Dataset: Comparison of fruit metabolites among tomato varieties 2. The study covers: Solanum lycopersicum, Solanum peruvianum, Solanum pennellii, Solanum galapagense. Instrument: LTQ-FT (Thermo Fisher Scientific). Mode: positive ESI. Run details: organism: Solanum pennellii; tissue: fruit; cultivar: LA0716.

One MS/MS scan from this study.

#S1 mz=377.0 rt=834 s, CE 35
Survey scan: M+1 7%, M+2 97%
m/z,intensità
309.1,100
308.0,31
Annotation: Likely inorganic or metal-containing ion. A better scan would help confirm this. (p = 0.78)
